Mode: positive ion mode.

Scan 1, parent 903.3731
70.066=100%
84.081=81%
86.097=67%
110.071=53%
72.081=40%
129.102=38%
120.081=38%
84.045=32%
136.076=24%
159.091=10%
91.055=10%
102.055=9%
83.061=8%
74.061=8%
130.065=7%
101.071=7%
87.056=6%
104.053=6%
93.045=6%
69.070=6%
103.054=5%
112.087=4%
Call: Low-mass fragments fit 86.097 C5H12N+, 84.081 C5H10N+, 70.066 C4H8N+. It comes off at 356 s.

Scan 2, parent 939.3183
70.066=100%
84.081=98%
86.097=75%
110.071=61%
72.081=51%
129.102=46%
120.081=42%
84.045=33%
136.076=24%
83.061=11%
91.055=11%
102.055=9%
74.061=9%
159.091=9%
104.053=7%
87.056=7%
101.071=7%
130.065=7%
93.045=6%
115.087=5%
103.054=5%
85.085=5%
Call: Low-mass fragments fit 86.097 C5H12N+, 84.081 C5H10N+, 70.066 C4H8N+. It comes off at 360 s.

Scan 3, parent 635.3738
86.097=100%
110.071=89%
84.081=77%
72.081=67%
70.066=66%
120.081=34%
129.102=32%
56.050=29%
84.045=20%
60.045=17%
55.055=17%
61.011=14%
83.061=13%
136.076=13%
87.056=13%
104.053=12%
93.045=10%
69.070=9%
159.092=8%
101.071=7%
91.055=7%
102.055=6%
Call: Low-mass fragments fit 110.071 C5H8N3+, 86.097 C5H12N+, 84.081 C5H10N+. It comes off at 363 s.

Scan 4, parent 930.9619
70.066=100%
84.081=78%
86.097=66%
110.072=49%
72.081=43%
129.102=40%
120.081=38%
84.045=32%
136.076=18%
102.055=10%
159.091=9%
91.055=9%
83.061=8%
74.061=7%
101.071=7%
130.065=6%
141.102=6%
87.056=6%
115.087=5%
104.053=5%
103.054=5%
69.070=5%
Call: Low-mass fragments fit 86.097 C5H12N+, 84.081 C5H10N+, 70.066 C4H8N+. It comes off at 360 s.

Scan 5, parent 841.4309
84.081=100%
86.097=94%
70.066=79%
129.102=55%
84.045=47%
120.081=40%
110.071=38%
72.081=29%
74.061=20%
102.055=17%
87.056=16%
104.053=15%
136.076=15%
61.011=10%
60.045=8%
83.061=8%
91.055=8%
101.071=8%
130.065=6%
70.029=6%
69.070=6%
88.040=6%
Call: Low-mass fragments fit 86.097 C5H12N+, 84.081 C5H10N+, 70.066 C4H8N+. It comes off at 362 s.

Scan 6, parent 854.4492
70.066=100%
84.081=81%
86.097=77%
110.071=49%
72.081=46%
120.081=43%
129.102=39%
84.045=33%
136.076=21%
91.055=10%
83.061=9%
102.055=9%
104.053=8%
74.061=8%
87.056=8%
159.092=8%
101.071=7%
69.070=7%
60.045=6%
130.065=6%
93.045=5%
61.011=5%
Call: Low-mass fragments fit 86.097 C5H12N+, 84.081 C5H10N+, 70.066 C4H8N+. It comes off at 354 s.

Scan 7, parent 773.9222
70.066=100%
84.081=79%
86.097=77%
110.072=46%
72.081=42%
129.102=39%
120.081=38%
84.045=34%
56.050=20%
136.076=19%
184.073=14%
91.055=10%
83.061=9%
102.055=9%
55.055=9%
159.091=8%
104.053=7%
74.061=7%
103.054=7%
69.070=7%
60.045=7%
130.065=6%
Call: Low-mass fragments fit 86.097 C5H12N+, 84.081 C5H10N+, 70.066 C4H8N+. It comes off at 352 s.

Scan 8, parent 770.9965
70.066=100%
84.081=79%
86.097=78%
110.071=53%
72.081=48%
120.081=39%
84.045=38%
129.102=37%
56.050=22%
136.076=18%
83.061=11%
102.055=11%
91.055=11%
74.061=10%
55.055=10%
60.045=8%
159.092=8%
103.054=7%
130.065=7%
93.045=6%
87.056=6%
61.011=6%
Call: Low-mass fragments fit 86.097 C5H12N+, 84.081 C5H10N+, 70.066 C4H8N+. It comes off at 354 s.

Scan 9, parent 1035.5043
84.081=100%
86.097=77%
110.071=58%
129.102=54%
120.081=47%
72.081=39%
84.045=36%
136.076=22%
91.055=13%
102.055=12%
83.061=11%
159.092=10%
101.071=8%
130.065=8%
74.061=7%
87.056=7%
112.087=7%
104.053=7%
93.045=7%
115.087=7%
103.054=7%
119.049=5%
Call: Low-mass fragments fit 110.071 C5H8N3+, 86.097 C5H12N+, 84.081 C5H10N+. It comes off at 358 s.

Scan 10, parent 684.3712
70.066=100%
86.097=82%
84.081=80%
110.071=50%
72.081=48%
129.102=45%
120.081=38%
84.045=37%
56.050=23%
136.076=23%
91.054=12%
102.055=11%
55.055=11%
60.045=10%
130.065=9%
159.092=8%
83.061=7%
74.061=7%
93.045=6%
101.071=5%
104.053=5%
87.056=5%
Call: Low-mass fragments fit 86.097 C5H12N+, 84.081 C5H10N+, 70.066 C4H8N+. It comes off at 348 s.

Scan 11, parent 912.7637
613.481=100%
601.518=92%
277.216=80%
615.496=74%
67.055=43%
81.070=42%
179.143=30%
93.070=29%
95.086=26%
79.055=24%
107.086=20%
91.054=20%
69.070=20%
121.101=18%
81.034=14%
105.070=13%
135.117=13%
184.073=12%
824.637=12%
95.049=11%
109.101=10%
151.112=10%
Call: Assigned ions: 601.518 C39H69O4+, 277.216 C18H29O2+. Ion formula C57H102NO7+; adduct and structure open. Likely class: Glycerolipids. It comes off at 302 s.

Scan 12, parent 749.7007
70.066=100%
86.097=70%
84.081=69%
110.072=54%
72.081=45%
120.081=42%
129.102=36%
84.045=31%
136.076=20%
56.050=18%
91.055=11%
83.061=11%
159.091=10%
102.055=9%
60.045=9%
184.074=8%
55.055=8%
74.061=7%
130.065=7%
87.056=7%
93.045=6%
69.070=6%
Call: Low-mass fragments fit 86.097 C5H12N+, 84.081 C5H10N+, 70.066 C4H8N+. It comes off at 350 s.

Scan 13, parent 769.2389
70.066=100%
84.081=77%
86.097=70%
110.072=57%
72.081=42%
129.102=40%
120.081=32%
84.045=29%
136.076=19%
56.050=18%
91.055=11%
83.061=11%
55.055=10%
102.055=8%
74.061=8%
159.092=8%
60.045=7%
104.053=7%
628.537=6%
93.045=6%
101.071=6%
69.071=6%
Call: Low-mass fragments fit 86.097 C5H12N+, 84.081 C5H10N+, 70.066 C4H8N+. It comes off at 347 s.

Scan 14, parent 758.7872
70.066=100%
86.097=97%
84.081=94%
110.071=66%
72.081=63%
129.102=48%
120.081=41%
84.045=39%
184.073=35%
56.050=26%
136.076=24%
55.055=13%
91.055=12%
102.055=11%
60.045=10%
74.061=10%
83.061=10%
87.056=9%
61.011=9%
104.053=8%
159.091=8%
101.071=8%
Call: Low-mass fragments fit 86.097 C5H12N+, 84.081 C5H10N+, 70.066 C4H8N+. It comes off at 359 s.

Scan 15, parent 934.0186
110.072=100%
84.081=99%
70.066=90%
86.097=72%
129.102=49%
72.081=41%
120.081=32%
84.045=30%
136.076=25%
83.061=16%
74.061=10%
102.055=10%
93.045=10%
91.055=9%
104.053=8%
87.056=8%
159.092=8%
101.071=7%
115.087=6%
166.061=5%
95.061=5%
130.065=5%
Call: Low-mass fragments fit 110.072 C5H8N3+, 84.081 C5H10N+, 70.066 C4H8N+. It comes off at 366 s.

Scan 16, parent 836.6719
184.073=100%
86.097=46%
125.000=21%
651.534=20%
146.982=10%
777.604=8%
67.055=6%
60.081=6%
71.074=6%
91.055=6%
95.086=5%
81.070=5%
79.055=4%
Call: Low-mass fragments fit 86.097 C5H12N+, 67.055 C5H7+, 60.081 C3H10N+. It comes off at 335 s.

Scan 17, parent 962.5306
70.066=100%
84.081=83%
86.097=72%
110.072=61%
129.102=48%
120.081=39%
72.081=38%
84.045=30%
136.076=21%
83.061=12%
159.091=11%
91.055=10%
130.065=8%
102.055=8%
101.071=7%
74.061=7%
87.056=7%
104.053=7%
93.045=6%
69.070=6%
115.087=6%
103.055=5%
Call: Low-mass fragments fit 86.097 C5H12N+, 84.081 C5H10N+, 70.066 C4H8N+. It comes off at 349 s.

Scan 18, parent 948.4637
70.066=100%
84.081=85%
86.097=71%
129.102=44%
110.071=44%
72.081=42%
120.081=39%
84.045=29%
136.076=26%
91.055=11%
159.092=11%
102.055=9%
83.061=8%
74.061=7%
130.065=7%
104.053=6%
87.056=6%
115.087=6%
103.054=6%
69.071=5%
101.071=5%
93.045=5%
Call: Low-mass fragments fit 86.097 C5H12N+, 84.081 C5H10N+, 70.066 C4H8N+. It comes off at 358 s.

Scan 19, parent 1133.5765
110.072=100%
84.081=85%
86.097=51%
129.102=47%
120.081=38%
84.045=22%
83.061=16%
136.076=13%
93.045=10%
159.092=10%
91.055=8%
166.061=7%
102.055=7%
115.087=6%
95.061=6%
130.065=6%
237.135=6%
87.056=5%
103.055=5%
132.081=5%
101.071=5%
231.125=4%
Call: Fragment formulas: 110.072 C5H8N3+, 86.097 C5H12N+, 84.081 C5H10N+. Tentatively Neurokinin A, CSCCC(NC(=O)C(CC(C)C)NC(=O)CNC(=O)C(NC(=O)C(Cc1ccccc1)NC(=O)C(CO)NC(=O)C(CC(=O)O)NC(=O)C(NC(=O)C(CCCCN)NC(=O)C(N)Cc1cnc[nH]1)C(C)O)C(C)C)C(N)=O or a related isomer (C50H80N14O14S, [M+H]+). It comes off at 358 s.

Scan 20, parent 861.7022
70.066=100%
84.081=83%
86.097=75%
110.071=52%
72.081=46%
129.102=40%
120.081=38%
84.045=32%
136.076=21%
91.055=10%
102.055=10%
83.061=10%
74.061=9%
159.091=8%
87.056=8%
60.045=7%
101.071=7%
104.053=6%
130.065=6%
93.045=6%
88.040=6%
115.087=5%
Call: Low-mass fragments fit 86.097 C5H12N+, 84.081 C5H10N+, 70.066 C4H8N+. It comes off at 355 s.

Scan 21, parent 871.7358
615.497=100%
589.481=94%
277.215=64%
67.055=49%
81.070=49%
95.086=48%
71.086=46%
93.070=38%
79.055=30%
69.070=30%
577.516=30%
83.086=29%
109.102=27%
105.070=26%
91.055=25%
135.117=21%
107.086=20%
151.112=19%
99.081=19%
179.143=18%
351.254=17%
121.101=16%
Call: Tentative composition C55H99O7+. It comes off at 325 s.

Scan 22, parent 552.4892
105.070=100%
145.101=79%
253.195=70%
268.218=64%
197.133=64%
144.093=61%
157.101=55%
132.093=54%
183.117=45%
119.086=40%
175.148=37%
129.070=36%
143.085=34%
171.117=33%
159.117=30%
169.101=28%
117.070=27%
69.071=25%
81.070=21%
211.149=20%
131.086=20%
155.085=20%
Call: Low-mass fragments fit 157.101 C12H13+, 145.101 C11H13+, 105.070 C8H9+. Tentative formulas, best first: C34H67NO2P+ (score 0.10, explains 100%). It comes off at 317 s.

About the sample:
Species: Golden Syrian hamster
Mass spectrometer: Q Exactive Plus
Treatment: no antibiotics
Method: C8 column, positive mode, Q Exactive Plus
Health: uninfected
Material: liver
Title: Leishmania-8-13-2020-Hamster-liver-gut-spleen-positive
